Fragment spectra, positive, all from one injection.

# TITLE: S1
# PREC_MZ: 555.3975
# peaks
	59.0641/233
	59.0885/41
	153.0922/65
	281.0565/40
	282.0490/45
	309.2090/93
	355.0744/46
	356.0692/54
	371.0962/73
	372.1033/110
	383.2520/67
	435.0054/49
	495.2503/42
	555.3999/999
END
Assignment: Small ions: 153.0922 C9H13O2+. Retention 3.0 min.

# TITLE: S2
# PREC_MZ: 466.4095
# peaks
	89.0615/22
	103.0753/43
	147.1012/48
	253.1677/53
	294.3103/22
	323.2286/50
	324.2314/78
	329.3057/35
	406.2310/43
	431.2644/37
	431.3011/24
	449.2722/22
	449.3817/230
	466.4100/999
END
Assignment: Composition C25H56NO6+; not identified further. A better scan would help confirm this. Retention 3.1 min.

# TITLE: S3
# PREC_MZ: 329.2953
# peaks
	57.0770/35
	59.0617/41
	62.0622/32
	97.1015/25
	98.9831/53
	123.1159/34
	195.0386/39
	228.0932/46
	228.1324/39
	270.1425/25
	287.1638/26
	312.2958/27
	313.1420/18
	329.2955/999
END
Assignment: Small ions: 97.1015 C7H13+. Retention 3.1 min.

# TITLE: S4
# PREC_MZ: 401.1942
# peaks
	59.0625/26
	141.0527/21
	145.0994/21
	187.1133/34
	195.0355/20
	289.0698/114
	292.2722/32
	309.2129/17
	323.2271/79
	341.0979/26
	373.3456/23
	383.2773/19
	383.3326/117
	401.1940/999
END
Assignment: Ion C21H30NaO6+, likely [M+Na]+ of C21H30O6; structure open. Retention 3.1 min.

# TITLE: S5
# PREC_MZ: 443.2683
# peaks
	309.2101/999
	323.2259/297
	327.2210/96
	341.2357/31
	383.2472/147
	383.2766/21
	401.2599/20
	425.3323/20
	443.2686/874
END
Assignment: Ranked ion formulas (unconfirmed): C21H39N4O4S+ (score 0.10, explains 84%). Mass differences fit C2H4O2 to 383.2472. Retention 3.1 min.

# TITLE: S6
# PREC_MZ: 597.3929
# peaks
	133.1017/21 C10H13+
	147.1175/110 C11H15+
	173.1323/35 C13H17+
	185.1331/23 C14H17+
	201.1279/25 C14H17O+
	203.1413/26
	219.1736/165 C15H23O+
	285.1870/27 C19H25O2+
	377.2494/22 C26H33O2+
	379.2647/34 C26H35O2+
	473.3100/24
	551.3878/26 C39H51O2+ loss of CH2O2
	579.3846/82 C40H51O3+ loss of H2O
	597.3925/999 C40H53O4+ (precursor)
END
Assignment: Tentative composition C40H53O4+. Likely class: Prenol lipids. Estimated probability 0.84. Retention 3.1 min.

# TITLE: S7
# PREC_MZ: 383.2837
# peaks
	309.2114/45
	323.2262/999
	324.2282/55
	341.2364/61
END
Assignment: Ranked ion formulas (unconfirmed): C20H39N4OS+ (score 0.54, explains 76%). Top candidate: [M+H]+ of C20H38N4OS. If C20H39N4OS+: main product ions: 341.2364 C17H33N4OS+, 323.2262 C17H31N4S+, 309.2114 C16H29N4S+. Retention 3.2 min.

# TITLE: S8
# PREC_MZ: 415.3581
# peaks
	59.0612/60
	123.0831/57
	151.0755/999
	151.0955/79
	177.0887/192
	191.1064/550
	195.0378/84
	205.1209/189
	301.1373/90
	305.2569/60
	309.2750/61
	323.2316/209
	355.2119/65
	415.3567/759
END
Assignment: Ranked ion formulas (unconfirmed): C28H47O2+ (score 0.24, explains 30%). Small ions: 59.0612 C2H7N2+. Retention 3.2 min.

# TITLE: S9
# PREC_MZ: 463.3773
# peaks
	137.0605/55 C8H9O2+
	165.0917/35 C10H13O2+
	167.0700/39 C9H11O3+
	177.0910/132 C11H13O2+
	179.0703/59 C10H11O3+
	231.1385/25
	291.2009/27
	385.3501/58
	399.3662/66
	403.3575/194 C27H47O2+ loss of C2H4O2
	417.3740/78 C28H49O2+ loss of CH2O2
	427.3572/101 C29H47O2+ loss of 2 H2O
	445.3661/718 C29H49O3+ loss of H2O
	463.3784/999 C29H51O4+ (precursor)
END
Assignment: Ion C29H51O4+, likely [M+H]+ of C29H50O4; structure open. Estimated probability 0.86. Retention 3.2 min.
Candidates for C29H50O4 [M+H]+, with the chance of each: 12% CC1=C(C)C(=O)C2(CCC(C)(O)CCCC(C)CCCC(C)CCCC(C)C)OC2(C)C1=O | 11% Alpha-Tocospiro A, CC(=O)C1(O)C(C)=C(C)C(=O)C12CCC(C)(CCCC(C)CCCC(C)CCCC(C)C)O2 | 11% CC1=C(CCC(C)(O)CCCC(C)CCCC(C)CCCC(C)C)C(=O)C2(C)OC2(C)C1=O | 5% CC(=O)C12OC(C)(CCCC(C)CCCC(C)CCCC(C)C)CCC1(O)C(=O)C(C)=C2C | 3% CC1=C2CCC(C)(CCCC(C)CCCC(C)CCCC(C)C)OC23OC3(C)C(C)(O)C1=O | 58% something else

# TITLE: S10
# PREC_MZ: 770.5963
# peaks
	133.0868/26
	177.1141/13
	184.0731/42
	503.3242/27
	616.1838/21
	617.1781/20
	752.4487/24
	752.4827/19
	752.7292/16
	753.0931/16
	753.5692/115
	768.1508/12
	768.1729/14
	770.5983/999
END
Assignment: Mass differences fit NH3 to 753.5692. Small ions: 133.0868 C6H13O3+. Commonly read as 133.0868 (polyethylene glycol unit), though other structures fit. Retention 3.3 min.

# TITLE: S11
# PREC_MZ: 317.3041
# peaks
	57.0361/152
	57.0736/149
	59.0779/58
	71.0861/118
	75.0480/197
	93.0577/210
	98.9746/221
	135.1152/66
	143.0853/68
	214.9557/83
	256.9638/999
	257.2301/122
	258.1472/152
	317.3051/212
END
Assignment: Tentative composition C19H41O3+. Much of the strong signal is not assigned to this ion. Retention 3.3 min.

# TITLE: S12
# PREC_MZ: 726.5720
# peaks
	89.0606/15
	133.0867/37
	177.1133/12
	221.1405/15
	367.2933/9
	383.3503/9
	459.2687/21
	616.1829/16
	618.1636/10
	666.2067/9
	685.4404/30
	691.4829/13
	709.5463/125 C38H77O11+ loss of NH3
	726.5746/999 C38H80NO11+ (precursor)
END
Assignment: Tentative composition C38H80NO11+. Estimated probability 0.63. Retention 3.3 min.
Candidates for C38H76O11 [M+NH4]+, with the chance of each: 36% CCCCCCCCC=CCCCCCCCCOCCOCCOCCOCCOCCOCCOCCOCCOCCOCCO | 64% something else

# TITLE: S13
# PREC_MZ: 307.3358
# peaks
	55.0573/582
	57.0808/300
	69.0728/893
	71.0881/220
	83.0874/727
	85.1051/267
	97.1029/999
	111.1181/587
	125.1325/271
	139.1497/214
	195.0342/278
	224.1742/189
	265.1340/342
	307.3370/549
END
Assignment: Small ions: 125.1325 C9H17+. Retention 3.3 min.

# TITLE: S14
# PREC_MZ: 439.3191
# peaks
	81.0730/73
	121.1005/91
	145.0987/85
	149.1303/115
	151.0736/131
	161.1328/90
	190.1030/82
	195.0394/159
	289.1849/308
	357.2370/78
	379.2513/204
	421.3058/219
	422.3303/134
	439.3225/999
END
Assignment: Tentative composition C27H44NaO3+. This ion alone may not settle the call. Retention 3.4 min.

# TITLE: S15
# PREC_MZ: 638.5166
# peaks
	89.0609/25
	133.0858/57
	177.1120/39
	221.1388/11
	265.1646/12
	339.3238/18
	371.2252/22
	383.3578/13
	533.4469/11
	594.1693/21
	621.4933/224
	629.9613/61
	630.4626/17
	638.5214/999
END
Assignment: Mass differences fit NH3 to 621.4933. Small ions: 89.0609 C4H9O2+. Retention 3.4 min.

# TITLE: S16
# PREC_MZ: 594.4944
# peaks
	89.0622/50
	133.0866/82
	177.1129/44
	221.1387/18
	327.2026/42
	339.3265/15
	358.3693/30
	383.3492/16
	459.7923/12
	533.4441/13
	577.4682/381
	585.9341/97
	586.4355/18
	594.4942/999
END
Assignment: Ranked ion formulas (unconfirmed): C32H68NO8+ (score 0.88, explains 53%). Top candidate: [M+NH4]+ of C32H64O8. If C32H68NO8+: assigned ions: 577.4682 C32H65O8+, 358.3693 C22H48NO2+, 327.2026 C14H31O8+. Mass differences fit NH3 to 577.4682. Retention 3.5 min.

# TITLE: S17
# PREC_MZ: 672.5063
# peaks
	171.1020/39 C9H15O3+
	227.1272/149 C12H19O4+
	381.2280/193
	399.2379/378 C21H35O7+
	460.3744/43
	467.3747/230 C28H51O5+
	478.3898/47 C29H52NO4+ loss of C8H18O5
	483.3702/217 C28H51O6+ loss of C9H19NO3
	555.1644/60
	614.1799/779
	637.4686/397 C37H65O8+ loss of H2O + NH3
	655.1319/35
	655.4830/82 C37H67O9+ loss of NH3
	672.5067/999 C37H70NO9+ (precursor)
END
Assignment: Composition C37H70NO9+; not identified further. Likely class: Glycerolipids. Estimated probability 0.98. Retention 3.6 min.

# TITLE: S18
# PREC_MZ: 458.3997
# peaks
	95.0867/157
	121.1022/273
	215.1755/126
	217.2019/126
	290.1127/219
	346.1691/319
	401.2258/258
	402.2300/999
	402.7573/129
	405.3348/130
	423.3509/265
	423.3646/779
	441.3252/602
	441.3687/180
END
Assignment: Tentative composition C30H52NO2+. Retention 3.7 min.

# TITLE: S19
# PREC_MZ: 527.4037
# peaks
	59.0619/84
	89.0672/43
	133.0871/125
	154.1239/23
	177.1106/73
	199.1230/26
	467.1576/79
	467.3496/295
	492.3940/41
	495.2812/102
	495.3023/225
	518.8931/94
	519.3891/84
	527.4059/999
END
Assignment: Small ions: 154.1239 C9H16NO+, 133.0871 C6H13O3+. Commonly read as 133.0871 (polyethylene glycol unit), though other structures fit. Retention 3.7 min.

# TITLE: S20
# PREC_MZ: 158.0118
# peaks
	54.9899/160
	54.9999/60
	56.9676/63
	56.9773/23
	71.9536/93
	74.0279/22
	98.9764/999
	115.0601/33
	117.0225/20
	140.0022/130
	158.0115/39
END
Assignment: Likely inorganic or metal-containing ion. Estimated probability 0.80. Retention 3.7 min.

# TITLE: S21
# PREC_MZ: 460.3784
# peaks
	151.0765/48 C9H11O2+
	165.0923/54 C10H13O2+
	166.0854/46
	194.0795/28
	203.1046/55
	215.1072/20 C14H15O2+
	401.3391/35
	418.3713/179 C27H48NO2+ loss of C2H2O
	419.2425/32
	425.3426/32 C29H45O2+ loss of H2O + NH3
	425.3794/42
	442.3682/370 C29H48NO2+ loss of H2O
	443.3418/56
	460.3779/999 C29H50NO3+ (precursor)
END
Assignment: Tentative composition C29H50NO3+. Estimated probability 0.84. Retention 3.7 min.

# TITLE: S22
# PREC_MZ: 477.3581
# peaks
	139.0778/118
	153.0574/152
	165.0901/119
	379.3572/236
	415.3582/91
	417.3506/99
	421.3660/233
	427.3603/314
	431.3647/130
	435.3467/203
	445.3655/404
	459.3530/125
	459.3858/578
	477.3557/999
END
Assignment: Tentative composition C29H49O5+. Retention 3.7 min.

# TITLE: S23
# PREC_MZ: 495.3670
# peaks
	335.3259/123
	363.3279/78 C24H43O2+ loss of C5H8O4
	379.3571/204 C25H47O2+ loss of C4H4O4
	389.3448/117 C26H45O2+ loss of C3H6O4
	407.3564/99
	421.3680/309 C27H49O3+ loss of C2H2O3
	431.3520/122 C28H47O3+ loss of CH2O2 + H2O
	433.3699/118 C28H49O3+ loss of CH2O3
	435.3553/86
	449.3643/174 C28H49O4+ loss of CH2O2
	467.3716/335 C28H51O5+ loss of CO
	477.3607/100 C29H49O5+ loss of H2O
	477.3928/254
	495.3703/999 C29H51O6+ (precursor)
END
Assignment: Tentative composition C29H51O6+. A better scan would help confirm this. Estimated probability 0.70. Retention 3.7 min.

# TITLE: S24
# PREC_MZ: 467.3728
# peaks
	195.0429/65
	317.3151/45
	323.3343/51
	335.3268/43
	379.3566/131 C25H47O2+ loss of C3H4O3
	407.3521/96 C26H47O3+ loss of C2H4O2
	409.3077/48
	421.3680/288 C27H49O3+ loss of CH2O2
	431.3752/49
	449.1440/40
	449.3612/143 C28H49O4+ loss of H2O
	449.3773/44
	449.3862/50
	467.3738/999 C28H51O5+ (precursor)
END
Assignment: Tentative composition C28H51O5+. Estimated probability 0.54. Retention 3.8 min.

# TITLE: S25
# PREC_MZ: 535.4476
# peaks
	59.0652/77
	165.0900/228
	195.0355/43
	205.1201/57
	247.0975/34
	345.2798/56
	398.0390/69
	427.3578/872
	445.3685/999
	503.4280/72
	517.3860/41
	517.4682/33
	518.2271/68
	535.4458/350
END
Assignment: Ranked ion formulas (unconfirmed): C32H59N2O4+ (score 0.47, explains 55%). Retention 3.8 min.

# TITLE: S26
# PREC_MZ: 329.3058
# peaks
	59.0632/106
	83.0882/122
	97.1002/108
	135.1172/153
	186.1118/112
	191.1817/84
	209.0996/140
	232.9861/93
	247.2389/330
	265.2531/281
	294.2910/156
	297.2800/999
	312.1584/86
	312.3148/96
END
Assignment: Mass differences fit CH4O to 297.2800. Retention 3.9 min.

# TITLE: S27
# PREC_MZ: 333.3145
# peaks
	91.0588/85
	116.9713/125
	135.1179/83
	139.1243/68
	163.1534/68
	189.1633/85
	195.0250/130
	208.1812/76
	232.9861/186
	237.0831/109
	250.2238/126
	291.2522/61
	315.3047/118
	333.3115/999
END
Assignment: Mass differences fit H2O to 315.3047. Small ions: 135.1179 C10H15+. Retention 3.9 min.

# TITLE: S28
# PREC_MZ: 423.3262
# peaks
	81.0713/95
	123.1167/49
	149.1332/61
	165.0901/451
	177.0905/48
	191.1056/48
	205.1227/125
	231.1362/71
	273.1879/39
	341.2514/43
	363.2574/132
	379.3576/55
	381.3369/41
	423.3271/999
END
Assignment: Tentative composition C29H43O2+. This spectrum alone may not be enough to confirm it. Retention 3.9 min.

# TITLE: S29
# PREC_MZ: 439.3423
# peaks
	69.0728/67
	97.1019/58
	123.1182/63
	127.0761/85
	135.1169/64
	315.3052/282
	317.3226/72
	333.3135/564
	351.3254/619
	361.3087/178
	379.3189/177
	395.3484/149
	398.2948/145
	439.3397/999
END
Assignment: Ranked ion formulas (unconfirmed): C27H43N4O+ (score 0.16, explains 68%). Small ions: 135.1169 C10H15+, 127.0761 C7H11O2+, 123.1182 C9H15+, 97.1019 C7H13+. Retention 3.9 min.

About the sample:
Source: Homo sapiens
Material: white subcutaneous adipose tissue
Method: QTOF positive mode
Data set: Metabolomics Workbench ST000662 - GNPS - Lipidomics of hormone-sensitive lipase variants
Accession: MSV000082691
